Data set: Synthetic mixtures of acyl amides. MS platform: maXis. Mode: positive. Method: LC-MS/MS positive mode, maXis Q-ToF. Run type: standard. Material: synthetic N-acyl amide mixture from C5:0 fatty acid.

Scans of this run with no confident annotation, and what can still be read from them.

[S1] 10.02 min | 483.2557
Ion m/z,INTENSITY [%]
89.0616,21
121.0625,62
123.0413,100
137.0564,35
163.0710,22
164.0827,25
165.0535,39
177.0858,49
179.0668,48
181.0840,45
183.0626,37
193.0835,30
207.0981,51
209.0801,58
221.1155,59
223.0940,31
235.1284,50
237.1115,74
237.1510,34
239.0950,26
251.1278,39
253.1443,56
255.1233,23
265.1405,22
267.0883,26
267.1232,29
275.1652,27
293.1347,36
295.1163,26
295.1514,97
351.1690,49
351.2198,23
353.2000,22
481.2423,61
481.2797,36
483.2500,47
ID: Unknown.

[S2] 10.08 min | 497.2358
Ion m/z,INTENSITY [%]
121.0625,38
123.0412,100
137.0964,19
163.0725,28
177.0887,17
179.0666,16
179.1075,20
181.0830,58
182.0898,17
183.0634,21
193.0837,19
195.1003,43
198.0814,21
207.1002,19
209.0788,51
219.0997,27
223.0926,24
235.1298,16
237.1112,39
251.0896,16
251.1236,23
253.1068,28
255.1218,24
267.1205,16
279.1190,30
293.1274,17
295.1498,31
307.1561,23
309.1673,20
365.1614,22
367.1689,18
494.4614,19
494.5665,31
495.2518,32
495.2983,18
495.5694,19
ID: Best ion formula, uncertain: C23H38NaO10+.
Peaks: 121.0625 = C6H10NaO+ | 137.0964 = C9H13O+ | 163.0725 = C8H12NaO2+ | 177.0887 = C9H14NaO2+ | 179.1075 = C11H15O2+ | 181.0830 = C8H14NaO3+ | 183.0634 = C7H12NaO4+ | 193.0837 = C9H14NaO3+ | 209.0788 = C9H14NaO4+ | 219.0997 = C11H16NaO3+ | 235.1298 = C12H20NaO3+ | 237.1112 = C13H17O4+ | 251.0896 = C11H16NaO5+ | 253.1068 = C13H17O5+ | 255.1218 = C13H19O5+ | 267.1205 = C12H20NaO5+ | 309.1673 = C15H26NaO5+

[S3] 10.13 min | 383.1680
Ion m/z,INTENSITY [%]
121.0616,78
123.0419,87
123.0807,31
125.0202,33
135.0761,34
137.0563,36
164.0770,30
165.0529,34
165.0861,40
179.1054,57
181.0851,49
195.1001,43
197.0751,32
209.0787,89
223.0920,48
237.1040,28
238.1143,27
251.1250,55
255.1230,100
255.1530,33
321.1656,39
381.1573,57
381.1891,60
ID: Ion C17H28NaO8+, likely [M+Na]+ of C17H28O8; structure open. This scan alone may not settle the call.
Peaks: 121.0616 = C6H10NaO+ | 123.0807 = C8H11O+ | 125.0202 = C4H6NaO3+ | 165.0529 = C7H10NaO3+ | 181.0851 = C10H13O3+ | 195.1001 = C9H16NaO3+ | 209.0787 = C9H14NaO4+ | 251.1250 = C12H20NaO4+ | 255.1230 = C13H19O5+

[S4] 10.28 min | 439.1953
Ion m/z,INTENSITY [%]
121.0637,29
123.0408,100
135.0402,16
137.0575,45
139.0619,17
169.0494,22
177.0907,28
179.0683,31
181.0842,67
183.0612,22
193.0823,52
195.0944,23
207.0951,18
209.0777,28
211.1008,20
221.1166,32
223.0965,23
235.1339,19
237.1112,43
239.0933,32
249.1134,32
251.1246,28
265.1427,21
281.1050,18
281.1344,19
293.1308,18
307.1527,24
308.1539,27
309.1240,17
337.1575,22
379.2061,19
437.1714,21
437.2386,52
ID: Mass differences fit C5H8O4 to 307.1527. Fragments with one fitting formula: 169.0494 C8H9O4+.

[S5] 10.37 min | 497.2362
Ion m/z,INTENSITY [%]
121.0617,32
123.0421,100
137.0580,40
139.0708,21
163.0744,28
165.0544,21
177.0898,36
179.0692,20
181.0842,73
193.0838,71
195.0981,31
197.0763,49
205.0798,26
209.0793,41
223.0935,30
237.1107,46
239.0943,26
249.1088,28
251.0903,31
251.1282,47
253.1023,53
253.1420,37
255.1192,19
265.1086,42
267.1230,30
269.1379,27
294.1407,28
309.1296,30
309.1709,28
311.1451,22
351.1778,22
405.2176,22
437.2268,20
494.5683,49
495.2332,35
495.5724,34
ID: Best ion formula, uncertain: C23H38NaO10+. This scan alone may not settle the call.

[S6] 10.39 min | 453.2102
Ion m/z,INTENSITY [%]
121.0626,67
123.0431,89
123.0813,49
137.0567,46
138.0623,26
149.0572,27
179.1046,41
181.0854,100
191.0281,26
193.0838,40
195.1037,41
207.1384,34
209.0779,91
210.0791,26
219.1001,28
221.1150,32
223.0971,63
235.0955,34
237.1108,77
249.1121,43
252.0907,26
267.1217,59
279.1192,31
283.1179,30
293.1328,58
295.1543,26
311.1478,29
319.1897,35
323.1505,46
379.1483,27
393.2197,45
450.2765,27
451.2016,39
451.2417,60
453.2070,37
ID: Best ion formula, uncertain: C21H34NaO9+.
Peaks: 121.0626 = C6H10NaO+ | 123.0813 = C8H11O+ | 137.0567 = C6H10NaO2+ | 149.0572 = C7H10NaO2+ | 179.1046 = C9H16NaO2+ | 181.0854 = C10H13O3+ | 193.0838 = C9H14NaO3+ | 207.1384 = C13H19O2+ | 209.0779 = C9H14NaO4+ | 219.1001 = C11H16NaO3+ | 221.1150 = C11H18NaO3+ | 223.0971 = C12H15O4+ | 235.0955 = C13H15O4+ | 249.1121 = C14H17O4+ | 267.1217 = C14H19O5+ | 279.1192 = C13H20NaO5+ | 283.1179 = C14H19O6+ | 295.1543 = C16H23O5+ | 311.1478 = C16H23O6+ | 319.1897 = C19H27O4+

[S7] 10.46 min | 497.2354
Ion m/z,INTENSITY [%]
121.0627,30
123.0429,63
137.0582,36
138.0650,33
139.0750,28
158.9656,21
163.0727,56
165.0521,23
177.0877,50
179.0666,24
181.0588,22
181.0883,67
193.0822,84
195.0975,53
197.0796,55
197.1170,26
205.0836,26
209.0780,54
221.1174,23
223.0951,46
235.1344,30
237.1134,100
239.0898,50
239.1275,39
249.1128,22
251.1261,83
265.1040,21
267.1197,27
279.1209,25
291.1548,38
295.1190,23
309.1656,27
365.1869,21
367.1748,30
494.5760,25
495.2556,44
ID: Best ion formula, uncertain: C23H38NaO10+. This scan alone may not settle the call.

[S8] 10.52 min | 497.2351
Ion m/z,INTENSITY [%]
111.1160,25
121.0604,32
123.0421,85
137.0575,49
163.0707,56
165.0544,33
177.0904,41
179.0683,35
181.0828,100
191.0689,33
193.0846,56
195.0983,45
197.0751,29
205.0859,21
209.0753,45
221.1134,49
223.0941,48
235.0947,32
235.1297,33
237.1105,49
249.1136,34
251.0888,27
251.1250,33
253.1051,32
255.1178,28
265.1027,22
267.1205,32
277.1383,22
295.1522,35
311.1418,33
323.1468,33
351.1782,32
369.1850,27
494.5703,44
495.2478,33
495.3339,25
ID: Ion C23H38NaO10+, likely [M+Na]+ of C23H38O10; structure open. This scan alone may not settle the call.
Peaks: 111.1160 = C8H15+ | 137.0575 = C6H10NaO2+ | 165.0544 = C9H9O3+ | 177.0904 = C11H13O2+ | 179.0683 = C8H12NaO3+ | 181.0828 = C8H14NaO3+ | 195.0983 = C9H16NaO3+ | 205.0859 = C12H13O3+ | 223.0941 = C10H16NaO4+ | 235.0947 = C11H16NaO4+ | 235.1297 = C12H20NaO3+ | 237.1105 = C11H18NaO4+ | 251.0888 = C11H16NaO5+ | 251.1250 = C12H20NaO4+ | 253.1051 = C11H18NaO5+ | 267.1205 = C12H20NaO5+ | 295.1522 = C14H24NaO5+ | 323.1468 = C15H24NaO6+ | 351.1782 = C17H28NaO6+

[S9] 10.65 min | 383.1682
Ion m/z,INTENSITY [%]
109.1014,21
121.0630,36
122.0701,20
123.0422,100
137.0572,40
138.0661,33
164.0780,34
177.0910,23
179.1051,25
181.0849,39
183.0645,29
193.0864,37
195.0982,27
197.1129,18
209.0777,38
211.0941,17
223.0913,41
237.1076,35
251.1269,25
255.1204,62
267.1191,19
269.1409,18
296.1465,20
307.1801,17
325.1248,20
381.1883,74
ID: Ion C17H28NaO8+, likely [M+Na]+ of C17H28O8; structure open. This scan alone may not settle the call.
Peaks: 109.1014 = C8H13+ | 121.0630 = C6H10NaO+ | 137.0572 = C6H10NaO2+ | 177.0910 = C11H13O2+ | 179.1051 = C9H16NaO2+ | 183.0645 = C9H11O4+ | 193.0864 = C11H13O3+ | 195.0982 = C9H16NaO3+ | 209.0777 = C9H14NaO4+ | 211.0941 = C9H16NaO4+ | 251.1269 = C14H19O4+ | 255.1204 = C11H20NaO5+ | 325.1248 = C14H22NaO7+ loss of C3H6O

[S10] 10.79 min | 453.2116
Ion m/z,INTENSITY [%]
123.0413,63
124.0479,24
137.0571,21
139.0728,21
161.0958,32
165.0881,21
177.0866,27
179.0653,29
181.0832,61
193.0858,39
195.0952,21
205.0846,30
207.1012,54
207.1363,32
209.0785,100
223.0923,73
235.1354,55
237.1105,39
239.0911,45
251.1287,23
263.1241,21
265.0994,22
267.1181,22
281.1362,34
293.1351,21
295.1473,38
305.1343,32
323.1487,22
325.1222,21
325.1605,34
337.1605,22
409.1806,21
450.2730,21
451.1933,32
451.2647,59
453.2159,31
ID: Best ion formula, uncertain: C21H34NaO9+. This scan alone may not settle the call.
Peaks: 137.0571 = C6H10NaO2+ | 139.0728 = C6H12NaO2+ | 161.0958 = C11H13O+ | 165.0881 = C8H14NaO2+ | 181.0832 = C8H14NaO3+ | 193.0858 = C11H13O3+ | 207.1012 = C12H15O3+ | 207.1363 = C11H20NaO2+ | 209.0785 = C9H14NaO4+ | 237.1105 = C11H18NaO4+ | 239.0911 = C12H15O5+ | 251.1287 = C14H19O4+ | 281.1362 = C13H22NaO5+ | 293.1351 = C14H22NaO5+ | 323.1487 = C17H23O6+

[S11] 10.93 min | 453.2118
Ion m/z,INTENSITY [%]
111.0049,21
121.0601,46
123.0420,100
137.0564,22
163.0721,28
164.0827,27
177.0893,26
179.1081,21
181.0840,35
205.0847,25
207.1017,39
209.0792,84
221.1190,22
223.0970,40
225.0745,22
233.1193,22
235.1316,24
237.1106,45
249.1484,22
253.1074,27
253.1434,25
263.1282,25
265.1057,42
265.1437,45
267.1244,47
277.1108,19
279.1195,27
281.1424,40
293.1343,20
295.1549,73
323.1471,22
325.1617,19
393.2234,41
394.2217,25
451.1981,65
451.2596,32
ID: Best ion formula, uncertain: C21H34NaO9+. This scan alone may not settle the call.
Peaks: 111.0049 = C3H4NaO3+ | 137.0564 = C6H10NaO2+ | 163.0721 = C8H12NaO2+ | 164.0827 = C10H12O2+• | 177.0893 = C9H14NaO2+ | 181.0840 = C8H14NaO3+ | 207.1017 = C12H15O3+ | 209.0792 = C9H14NaO4+ | 223.0970 = C12H15O4+ | 237.1106 = C11H18NaO4+ | 249.1484 = C15H21O3+ | 253.1074 = C13H17O5+ | 253.1434 = C14H21O4+ | 263.1282 = C15H19O4+ | 265.1437 = C15H21O4+ | 279.1195 = C13H20NaO5+ | 295.1549 = C16H23O5+ | 323.1471 = C15H24NaO6+ | 325.1617 = C15H26NaO6+

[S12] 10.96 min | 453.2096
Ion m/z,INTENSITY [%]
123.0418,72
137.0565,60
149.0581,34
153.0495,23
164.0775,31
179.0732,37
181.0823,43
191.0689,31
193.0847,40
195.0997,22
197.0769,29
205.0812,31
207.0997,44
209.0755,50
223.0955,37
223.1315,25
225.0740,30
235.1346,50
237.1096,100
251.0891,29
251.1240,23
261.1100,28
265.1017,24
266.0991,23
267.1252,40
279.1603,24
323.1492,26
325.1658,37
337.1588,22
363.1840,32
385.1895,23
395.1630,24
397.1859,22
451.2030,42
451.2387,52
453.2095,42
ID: Best ion formula, uncertain: C21H34NaO9+. This scan alone may not settle the call.

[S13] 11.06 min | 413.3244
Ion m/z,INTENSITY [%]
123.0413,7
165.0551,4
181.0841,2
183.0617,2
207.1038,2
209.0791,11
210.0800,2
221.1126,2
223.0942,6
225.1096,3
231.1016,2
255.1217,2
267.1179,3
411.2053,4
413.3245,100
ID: Tentative formulas, best first: C22H46NaO5+ (51% of fragment height).

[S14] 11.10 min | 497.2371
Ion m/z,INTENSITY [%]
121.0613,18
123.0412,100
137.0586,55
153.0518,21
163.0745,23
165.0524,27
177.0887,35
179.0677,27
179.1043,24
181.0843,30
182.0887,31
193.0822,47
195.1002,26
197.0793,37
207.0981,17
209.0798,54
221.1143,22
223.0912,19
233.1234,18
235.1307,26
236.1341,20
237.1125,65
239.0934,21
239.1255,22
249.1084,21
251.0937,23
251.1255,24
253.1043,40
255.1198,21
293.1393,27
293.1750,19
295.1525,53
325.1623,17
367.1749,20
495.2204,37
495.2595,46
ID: Ion C23H38NaO10+, likely [M+Na]+ of C23H38O10; structure open.
Peaks: 153.0518 = C6H10NaO3+ | 163.0745 = C10H11O2+ | 165.0524 = C7H10NaO3+ | 177.0887 = C9H14NaO2+ | 179.0677 = C8H12NaO3+ | 179.1043 = C9H16NaO2+ | 181.0843 = C8H14NaO3+ | 197.0793 = C8H14NaO4+ | 221.1143 = C11H18NaO3+ | 235.1307 = C12H20NaO3+ | 237.1125 = C13H17O4+ | 239.1255 = C11H20NaO4+ | 251.1255 = C12H20NaO4+ | 253.1043 = C11H18NaO5+ | 255.1198 = C11H20NaO5+ | 293.1393 = C16H21O5+ | 293.1750 = C17H25O4+ | 295.1525 = C14H24NaO5+ | 325.1623 = C15H26NaO6+ | 367.1749 = C19H27O7+

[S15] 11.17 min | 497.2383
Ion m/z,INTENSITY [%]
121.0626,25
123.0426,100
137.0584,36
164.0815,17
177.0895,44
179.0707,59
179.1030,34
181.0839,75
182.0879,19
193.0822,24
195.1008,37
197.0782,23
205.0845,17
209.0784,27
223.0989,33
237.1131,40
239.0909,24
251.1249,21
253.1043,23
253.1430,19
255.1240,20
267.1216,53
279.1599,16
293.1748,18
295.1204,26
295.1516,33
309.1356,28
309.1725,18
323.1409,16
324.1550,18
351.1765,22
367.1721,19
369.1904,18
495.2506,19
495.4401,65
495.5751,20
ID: Ion C23H38NaO10+, likely [M+Na]+ of C23H38O10; structure open. This scan alone may not settle the call.
Peaks: 121.0626 = C6H10NaO+ | 177.0895 = C9H14NaO2+ | 179.0707 = C10H11O3+ | 181.0839 = C8H14NaO3+ | 195.1008 = C11H15O3+ | 197.0782 = C8H14NaO4+ | 209.0784 = C9H14NaO4+ | 237.1131 = C13H17O4+ | 239.0909 = C12H15O5+ | 251.1249 = C12H20NaO4+ | 253.1043 = C11H18NaO5+ | 253.1430 = C14H21O4+ | 279.1599 = C16H23O4+ | 293.1748 = C17H25O4+ | 295.1516 = C14H24NaO5+ | 351.1765 = C17H28NaO6+ | 367.1721 = C17H28NaO7+ | 369.1904 = C19H29O7+
